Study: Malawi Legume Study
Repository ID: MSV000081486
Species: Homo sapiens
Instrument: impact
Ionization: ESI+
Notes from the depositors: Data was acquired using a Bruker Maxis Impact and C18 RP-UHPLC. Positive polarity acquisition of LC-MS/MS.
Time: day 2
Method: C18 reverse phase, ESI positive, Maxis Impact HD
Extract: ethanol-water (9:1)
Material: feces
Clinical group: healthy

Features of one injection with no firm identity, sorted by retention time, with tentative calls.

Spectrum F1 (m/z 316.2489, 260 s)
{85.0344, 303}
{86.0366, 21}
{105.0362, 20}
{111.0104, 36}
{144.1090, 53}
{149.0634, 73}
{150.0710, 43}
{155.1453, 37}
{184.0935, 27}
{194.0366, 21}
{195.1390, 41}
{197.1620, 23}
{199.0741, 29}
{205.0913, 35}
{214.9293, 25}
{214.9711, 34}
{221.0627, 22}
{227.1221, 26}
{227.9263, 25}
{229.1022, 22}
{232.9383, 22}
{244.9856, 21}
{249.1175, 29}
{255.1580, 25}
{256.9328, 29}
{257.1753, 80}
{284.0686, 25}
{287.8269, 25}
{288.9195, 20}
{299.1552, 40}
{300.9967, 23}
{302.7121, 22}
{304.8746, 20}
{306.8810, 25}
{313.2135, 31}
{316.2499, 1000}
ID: Ion formula probably C17H34NO4+.

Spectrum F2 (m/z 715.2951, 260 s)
{136.0673, 110}
{180.1317, 89}
{191.0261, 110}
{203.1818, 92}
{210.1000, 89}
{210.1192, 89}
{237.1066, 151} C8H17N2O6+
{253.0956, 120} C15H13N2O2+
{297.1269, 428} C22H17O+
{298.1334, 236} C20H16N3+
{299.1414, 182}
{299.2350, 89}
{353.1453, 140}
{356.0850, 113}
{384.1740, 106}
{388.1737, 96}
{404.2083, 99} C22H30NO6+
{412.3667, 123}
{451.2058, 147}
{463.2144, 144}
{497.1199, 92}
{523.2239, 120}
{527.7406, 103}
{555.2543, 192}
{569.2045, 99}
{583.1758, 158}
{583.2237, 329}
{583.2590, 1000} C33H35N4O6+
{584.2534, 435}
{617.2979, 127} C34H41N4O7+ (loss of C4H2O3)
{630.9280, 120}
{643.5259, 127}
{672.6998, 103}
{711.8716, 120}
{713.3145, 99}
{715.2985, 445} C38H43N4O10+ precursor
ID: C38H43N4O10+; most likely C38H42N4O10 as [M+H]+. No structure assigned. A better scan would help confirm this. (p = 0.79)

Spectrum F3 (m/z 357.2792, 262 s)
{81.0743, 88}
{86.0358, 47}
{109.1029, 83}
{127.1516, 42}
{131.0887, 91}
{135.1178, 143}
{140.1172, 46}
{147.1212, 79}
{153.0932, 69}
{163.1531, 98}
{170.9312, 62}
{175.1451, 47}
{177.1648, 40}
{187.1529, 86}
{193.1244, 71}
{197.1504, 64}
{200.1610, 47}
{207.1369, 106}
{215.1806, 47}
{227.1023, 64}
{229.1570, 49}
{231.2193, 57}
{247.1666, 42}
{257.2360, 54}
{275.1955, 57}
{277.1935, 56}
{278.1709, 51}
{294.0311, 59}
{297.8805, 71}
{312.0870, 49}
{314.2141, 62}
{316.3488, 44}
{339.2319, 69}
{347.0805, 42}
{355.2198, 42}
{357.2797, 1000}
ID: Ion formula probably C24H37O2+.

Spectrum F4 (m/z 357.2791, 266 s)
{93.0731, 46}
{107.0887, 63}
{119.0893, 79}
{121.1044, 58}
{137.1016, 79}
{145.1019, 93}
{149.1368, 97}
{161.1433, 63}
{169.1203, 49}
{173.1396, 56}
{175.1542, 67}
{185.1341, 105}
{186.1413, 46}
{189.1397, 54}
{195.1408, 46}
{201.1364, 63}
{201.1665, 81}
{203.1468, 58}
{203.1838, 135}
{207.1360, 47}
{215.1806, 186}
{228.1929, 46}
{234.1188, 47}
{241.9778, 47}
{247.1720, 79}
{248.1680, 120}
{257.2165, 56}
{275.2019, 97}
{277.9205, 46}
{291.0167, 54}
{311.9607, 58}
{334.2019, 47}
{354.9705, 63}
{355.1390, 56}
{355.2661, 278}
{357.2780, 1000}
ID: Ion formula probably C24H37O2+.

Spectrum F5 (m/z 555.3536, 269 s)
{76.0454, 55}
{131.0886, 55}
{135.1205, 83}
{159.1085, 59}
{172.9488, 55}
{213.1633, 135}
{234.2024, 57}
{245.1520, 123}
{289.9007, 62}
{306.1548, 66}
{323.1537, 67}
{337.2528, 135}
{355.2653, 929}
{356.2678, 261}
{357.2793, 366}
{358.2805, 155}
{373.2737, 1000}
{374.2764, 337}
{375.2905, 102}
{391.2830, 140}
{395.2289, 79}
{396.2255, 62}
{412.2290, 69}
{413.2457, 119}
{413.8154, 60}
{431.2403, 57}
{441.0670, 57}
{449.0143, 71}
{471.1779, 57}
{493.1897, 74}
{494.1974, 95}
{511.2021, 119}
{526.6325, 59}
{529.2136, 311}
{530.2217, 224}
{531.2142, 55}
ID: C30H51O9+; most likely C30H50O9 as [M+H]+. No structure assigned. Much of the strong signal is not assigned to this ion.

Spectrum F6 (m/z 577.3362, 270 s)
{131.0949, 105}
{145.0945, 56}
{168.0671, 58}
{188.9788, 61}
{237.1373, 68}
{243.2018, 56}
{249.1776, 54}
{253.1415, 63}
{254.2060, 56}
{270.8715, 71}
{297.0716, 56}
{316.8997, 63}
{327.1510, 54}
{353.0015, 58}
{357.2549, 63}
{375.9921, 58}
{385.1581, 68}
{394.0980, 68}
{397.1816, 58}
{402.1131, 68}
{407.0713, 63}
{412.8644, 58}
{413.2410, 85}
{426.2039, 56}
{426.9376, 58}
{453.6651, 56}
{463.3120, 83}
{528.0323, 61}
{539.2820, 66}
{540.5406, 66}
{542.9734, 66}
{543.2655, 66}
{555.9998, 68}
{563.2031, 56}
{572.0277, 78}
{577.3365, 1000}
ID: Ion formula probably C30H50NaO9+. This ion alone may not settle the call.

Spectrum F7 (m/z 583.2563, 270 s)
{108.0637, 84}
{145.0863, 100} C7H13O3+
{148.0620, 74}
{163.0095, 100}
{169.0778, 66}
{194.9902, 66}
{195.0904, 71} C13H11N2+
{209.1114, 92}
{221.8920, 84}
{224.1304, 69}
{245.9277, 74}
{253.0919, 71} C10H13N4O4+
{266.1278, 95} C16H16N3O+
{269.1347, 111} C21H17+
{278.9891, 69}
{282.1240, 69} C16H16N3O2+
{297.1247, 499} C17H17N2O3+
{298.1273, 201}
{299.1342, 79} C12H19N4O5+
{350.1056, 74}
{355.0173, 71}
{386.1001, 87} C23H16NO5+
{410.2440, 69}
{417.0011, 66}
{436.1935, 156}
{446.0872, 69}
{462.2643, 77}
{462.5438, 90}
{475.6673, 79}
{501.0554, 69}
{505.2194, 74}
{527.9394, 71}
{529.3459, 79}
{533.0179, 77}
{569.2585, 90}
{583.2573, 1000} C33H35N4O6+ precursor
ID: Ion formula probably C33H35N4O6+. (p = 0.55)

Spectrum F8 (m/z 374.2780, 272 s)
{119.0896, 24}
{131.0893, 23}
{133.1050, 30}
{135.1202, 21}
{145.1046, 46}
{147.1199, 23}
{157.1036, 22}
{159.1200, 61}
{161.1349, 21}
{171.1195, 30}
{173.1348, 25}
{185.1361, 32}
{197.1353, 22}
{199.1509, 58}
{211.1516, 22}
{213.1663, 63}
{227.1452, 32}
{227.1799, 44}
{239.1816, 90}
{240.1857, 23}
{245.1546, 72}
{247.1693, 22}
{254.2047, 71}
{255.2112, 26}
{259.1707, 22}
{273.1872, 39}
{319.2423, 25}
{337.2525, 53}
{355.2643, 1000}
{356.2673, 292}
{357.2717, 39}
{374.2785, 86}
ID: Formula candidates: C22H36N3O2+, score 0.30. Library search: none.
